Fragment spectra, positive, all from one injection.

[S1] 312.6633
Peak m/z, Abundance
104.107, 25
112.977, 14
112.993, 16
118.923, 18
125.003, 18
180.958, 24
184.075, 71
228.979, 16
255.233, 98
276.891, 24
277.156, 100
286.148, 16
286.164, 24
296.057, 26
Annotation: By mass alone: 104.107 C5H14NO+. Observed at 241 s.

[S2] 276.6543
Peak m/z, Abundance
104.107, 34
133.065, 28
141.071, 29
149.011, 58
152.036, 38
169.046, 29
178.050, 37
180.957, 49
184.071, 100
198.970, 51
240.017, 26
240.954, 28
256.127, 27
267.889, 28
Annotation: Unassigned. Observed at 242 s.

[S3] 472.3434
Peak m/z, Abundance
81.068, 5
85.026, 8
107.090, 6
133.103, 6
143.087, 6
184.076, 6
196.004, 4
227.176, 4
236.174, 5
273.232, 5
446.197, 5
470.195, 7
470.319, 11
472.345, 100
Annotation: By mass alone: 143.087 C11H11+. Observed at 246 s.

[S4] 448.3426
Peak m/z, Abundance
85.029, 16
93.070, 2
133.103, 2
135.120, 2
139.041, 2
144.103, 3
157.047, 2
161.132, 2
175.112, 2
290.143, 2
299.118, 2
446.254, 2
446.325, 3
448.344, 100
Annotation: Ion formula probably C27H46NO4+. Observed at 249 s.
Assigned peaks: 85.029 C4H5O2+; 93.070 C7H9+; 133.103 C10H13+; 139.041 C7H7O3+; 144.103 C7H14NO2+; 161.132 C12H17+; 175.112 C12H15O+; 448.344 C27H46NO4+ (precursor)

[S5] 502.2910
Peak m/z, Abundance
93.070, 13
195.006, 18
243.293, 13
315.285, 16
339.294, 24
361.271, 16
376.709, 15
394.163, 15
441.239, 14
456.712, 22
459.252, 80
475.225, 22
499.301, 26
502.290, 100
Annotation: A weak lead: LPE 18:1, C23H46NO7P, [M+Na]+. Observed at 253 s.

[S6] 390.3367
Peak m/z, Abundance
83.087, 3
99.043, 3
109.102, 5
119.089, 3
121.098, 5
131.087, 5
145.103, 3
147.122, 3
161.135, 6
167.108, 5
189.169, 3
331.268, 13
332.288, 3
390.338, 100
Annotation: Ion formula probably C25H44NO2+. Observed at 270 s.
Assigned peaks: 83.087 C6H11+; 99.043 C5H7O2+; 109.102 C8H13+; 131.087 C10H11+; 145.103 C11H13+; 161.135 C12H17+; 167.108 C10H15O2+; 331.268 C22H35O2+; 390.338 C25H44NO2+ (precursor)

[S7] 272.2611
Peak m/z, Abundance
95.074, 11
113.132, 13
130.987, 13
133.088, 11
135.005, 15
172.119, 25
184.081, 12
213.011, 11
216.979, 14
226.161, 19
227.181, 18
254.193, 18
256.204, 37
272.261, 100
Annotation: Ion formula probably C16H34NO2+. A better scan would help confirm this. Some main peaks are unassigned, so the spectrum may be mixed. Observed at 270 s.

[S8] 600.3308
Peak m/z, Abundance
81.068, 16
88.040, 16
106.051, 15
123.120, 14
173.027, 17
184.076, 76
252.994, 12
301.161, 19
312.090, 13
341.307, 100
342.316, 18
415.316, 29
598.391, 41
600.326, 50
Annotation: By mass alone: 88.040 C3H6NO2+. Observed at 282 s.

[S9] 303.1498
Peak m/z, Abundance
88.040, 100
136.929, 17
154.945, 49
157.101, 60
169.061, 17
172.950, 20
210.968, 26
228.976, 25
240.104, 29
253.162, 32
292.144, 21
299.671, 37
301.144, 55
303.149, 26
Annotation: By mass alone: 88.040 C3H6NO2+. Observed at 290 s.

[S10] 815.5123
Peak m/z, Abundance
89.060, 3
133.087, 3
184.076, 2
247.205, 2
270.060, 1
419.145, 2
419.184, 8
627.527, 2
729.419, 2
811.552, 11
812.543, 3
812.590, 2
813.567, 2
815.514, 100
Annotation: By mass alone: 89.060 C4H9O2+. Observed at 291 s.

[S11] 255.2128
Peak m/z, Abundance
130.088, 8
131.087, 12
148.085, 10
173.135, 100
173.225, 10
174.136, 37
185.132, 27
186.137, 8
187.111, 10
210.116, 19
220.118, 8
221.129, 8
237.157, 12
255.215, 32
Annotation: The ion is C19H27+. A better scan would help confirm this. Observed at 302 s.
Assigned peaks: 131.087 C10H11+; 173.135 C13H17+; 185.132 C14H17+; 255.215 C19H27+ (precursor)
Structure candidates, most likely first: 0.25 18-Norabieta-8,11,13-trien-4-ol, CC(C)c1ccc2c(c1)CCC1C(C)(O)CCCC21C as [M+H-H2O]+; 0.05 CC1=CCCC2(C)c3ccc(C(C)C)cc3CCC12 as [M+H]+ (in silico); 0.03 CC1=CCC2(C)c3ccc(C(C)C)cc3CCC2C1 as [M+H]+; 0.67 none of these

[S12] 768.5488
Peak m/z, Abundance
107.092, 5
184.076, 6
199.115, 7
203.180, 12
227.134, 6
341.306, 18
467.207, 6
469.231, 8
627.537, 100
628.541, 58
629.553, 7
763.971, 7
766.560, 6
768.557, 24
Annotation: Ion formula probably C43H79NO8P+. Class: Glycerophospholipids. Observed at 309 s.
Assigned peaks: 199.115 C14H15O+; 203.180 C15H23+; 341.306 C21H41O3+; 627.537 C41H71O4+; 768.557 C43H79NO8P+ (precursor)

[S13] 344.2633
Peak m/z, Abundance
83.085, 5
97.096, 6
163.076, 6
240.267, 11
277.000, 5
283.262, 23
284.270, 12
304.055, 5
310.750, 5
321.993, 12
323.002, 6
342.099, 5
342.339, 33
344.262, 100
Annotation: By mass alone: 83.085 C6H11+. Observed at 325 s.

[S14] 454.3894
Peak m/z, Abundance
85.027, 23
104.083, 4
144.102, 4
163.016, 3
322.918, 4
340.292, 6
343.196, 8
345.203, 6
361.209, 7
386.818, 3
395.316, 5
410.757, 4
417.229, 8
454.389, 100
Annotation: Ion formula probably C27H52NO4+. Observed at 346 s.

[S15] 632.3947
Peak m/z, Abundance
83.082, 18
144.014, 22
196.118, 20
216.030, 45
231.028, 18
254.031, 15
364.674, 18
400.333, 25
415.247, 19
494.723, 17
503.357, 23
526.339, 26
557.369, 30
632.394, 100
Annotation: Ion C31H58N3O8S+, likely [M+H]+ of C31H57N3O8S; structure open. Class: Carboxylic acids and derivatives. A better scan would help confirm this. Observed at 362 s.
Assigned peaks: 400.333 C25H42N3O+; 503.357 C26H51N2O5S+; 557.369 C29H53N2O6S+; 632.394 C31H58N3O8S+ (precursor)
Structure candidates for C31H57N3O8S [M+H]+, most likely first: 0.18 CCCCCCCCCCCCCCCCCCOC(=O)CCSCC(NC(=O)CCC(N)C(=O)O)C(=O)NCC(=O)O (in silico); 0.82 none of these

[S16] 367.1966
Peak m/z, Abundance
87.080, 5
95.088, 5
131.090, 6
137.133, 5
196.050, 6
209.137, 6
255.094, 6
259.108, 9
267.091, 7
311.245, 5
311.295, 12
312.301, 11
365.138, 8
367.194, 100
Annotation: By mass alone: 95.088 C7H11+. Observed at 385 s.

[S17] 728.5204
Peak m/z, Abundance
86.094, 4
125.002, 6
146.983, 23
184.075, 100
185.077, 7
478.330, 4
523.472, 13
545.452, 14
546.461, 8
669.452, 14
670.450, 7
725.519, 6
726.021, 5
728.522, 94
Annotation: Ion formula probably C38H76NNaO8P+. Observed at 389 s.
Assigned peaks: 146.983 C2H5NaO4P+; 669.452 C35H67NaO8P+; 670.450 C34H66NNaO8P+; 728.522 C38H76NNaO8P+ (precursor)

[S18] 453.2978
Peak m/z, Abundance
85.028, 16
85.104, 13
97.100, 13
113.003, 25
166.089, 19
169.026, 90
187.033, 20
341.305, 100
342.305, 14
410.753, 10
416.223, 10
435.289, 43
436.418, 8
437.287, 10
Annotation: Likely CCCCCCCCCCCCCCCCCC(=O)OCC(O)COP(=O)(O)OC or a close isomer (C22H45O7P, [M+H]+). Class: Glycerophospholipids. Observed at 400 s.
Assigned peaks: 85.028 C4H5O2+; 97.100 C7H13+; 169.026 C4H10O5P+; 341.305 C21H41O3+; 435.289 C22H44O6P+
Structure candidates for C22H45O7P [M+H]+, most likely first: 0.72 CCCCCCCCCCCCCCCCCC(=O)OCC(O)COP(=O)(O)OC; 0.28 none of these

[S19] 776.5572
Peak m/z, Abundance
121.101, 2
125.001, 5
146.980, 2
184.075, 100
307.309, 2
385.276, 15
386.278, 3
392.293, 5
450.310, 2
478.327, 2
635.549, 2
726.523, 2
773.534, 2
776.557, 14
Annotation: Ion formula probably C45H79NO7P+. Observed at 408 s.
Assigned peaks: 125.001 C2H6O4P+; 392.293 C20H43NO4P+; 776.557 C45H79NO7P+ (precursor)

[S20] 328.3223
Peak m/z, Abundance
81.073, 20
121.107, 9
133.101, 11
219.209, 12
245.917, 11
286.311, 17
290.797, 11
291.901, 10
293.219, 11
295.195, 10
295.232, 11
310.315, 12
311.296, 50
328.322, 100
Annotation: Ion C20H42NO2+, likely [M+H]+ of C20H41NO2; structure open. Observed at 410 s.

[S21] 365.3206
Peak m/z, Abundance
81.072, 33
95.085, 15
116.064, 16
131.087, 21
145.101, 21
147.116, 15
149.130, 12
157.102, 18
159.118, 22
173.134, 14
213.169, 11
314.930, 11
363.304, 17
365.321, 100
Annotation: Ion formula probably C27H41+. This spectrum alone may not be enough to confirm it. Observed at 411 s.
Assigned peaks: 81.072 C6H9+; 95.085 C7H11+; 131.087 C10H11+; 145.101 C11H13+; 147.116 C11H15+; 157.102 C12H13+; 159.118 C12H15+; 173.134 C13H17+; 365.321 C27H41+ (precursor)

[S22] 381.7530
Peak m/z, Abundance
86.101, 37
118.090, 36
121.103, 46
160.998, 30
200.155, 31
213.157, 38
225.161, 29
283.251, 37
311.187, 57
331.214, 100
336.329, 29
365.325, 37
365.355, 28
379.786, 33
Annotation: By mass alone: 121.103 C9H13+. Observed at 426 s.

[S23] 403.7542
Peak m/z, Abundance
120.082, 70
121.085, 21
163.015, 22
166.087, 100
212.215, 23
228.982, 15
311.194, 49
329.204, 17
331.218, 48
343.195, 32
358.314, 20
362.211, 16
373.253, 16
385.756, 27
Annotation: By mass alone: 120.082 C8H10N+. Observed at 433 s.

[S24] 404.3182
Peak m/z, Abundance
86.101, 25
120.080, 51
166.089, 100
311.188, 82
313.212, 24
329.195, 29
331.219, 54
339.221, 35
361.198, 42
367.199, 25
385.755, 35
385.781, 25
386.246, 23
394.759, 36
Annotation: Ion formula probably C25H42NO3+. Some main peaks are unassigned, so the spectrum may be mixed. Observed at 434 s.

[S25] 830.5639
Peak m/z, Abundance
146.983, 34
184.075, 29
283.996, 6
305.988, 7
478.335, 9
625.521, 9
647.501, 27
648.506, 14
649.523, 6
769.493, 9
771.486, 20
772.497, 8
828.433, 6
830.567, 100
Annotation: Probably PC 38:5, C46H82NO8P, as [M+Na]+. A better scan would help confirm this. Observed at 444 s.
Assigned peaks: 146.983 C2H5NaO4P+; 772.497 C42H72NNaO8P+; 830.567 C46H82NNaO8P+ (precursor)

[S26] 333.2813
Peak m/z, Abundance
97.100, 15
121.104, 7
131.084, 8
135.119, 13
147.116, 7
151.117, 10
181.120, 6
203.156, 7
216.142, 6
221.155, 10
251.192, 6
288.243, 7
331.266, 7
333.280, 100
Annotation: By mass alone: 135.119 C10H15+, 121.104 C9H13+. Observed at 454 s.

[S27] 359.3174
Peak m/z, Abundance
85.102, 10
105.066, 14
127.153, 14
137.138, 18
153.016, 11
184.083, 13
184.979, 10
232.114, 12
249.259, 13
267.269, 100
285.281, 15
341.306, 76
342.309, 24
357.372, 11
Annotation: Tentative formulas, best first: C21H43O4+, score 0.86. If right, neutral C21H42O4, [M+H]+. If C21H43O4+: assigned ions: 341.306 C21H41O3+, 285.281 C18H37O2+, 267.269 C18H35O+, 249.259 C18H33+, 85.102 C6H13+. Precursor loses H2O to 341.306. Observed at 462 s.

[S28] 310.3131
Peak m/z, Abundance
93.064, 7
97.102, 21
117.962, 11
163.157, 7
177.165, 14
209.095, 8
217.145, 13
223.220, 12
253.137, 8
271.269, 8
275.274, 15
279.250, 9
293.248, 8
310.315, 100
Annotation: Ion formula probably C20H40NO+. A better scan would help confirm this. Observed at 463 s.

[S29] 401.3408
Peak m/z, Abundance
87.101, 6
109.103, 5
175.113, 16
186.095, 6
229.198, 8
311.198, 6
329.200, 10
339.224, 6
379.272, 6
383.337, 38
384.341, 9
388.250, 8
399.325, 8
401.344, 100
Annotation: Ion formula probably C27H45O2+. Observed at 465 s.

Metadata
Species: Mus musculus
MS platform: maXis
Preparation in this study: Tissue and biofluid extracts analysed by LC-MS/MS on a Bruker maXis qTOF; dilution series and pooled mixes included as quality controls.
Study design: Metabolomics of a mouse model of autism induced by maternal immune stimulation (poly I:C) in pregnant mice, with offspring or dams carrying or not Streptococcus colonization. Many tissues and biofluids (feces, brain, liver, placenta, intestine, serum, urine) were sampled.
This injection: treatment: poly I:C, Streptococcus; material: fetal brain
Title: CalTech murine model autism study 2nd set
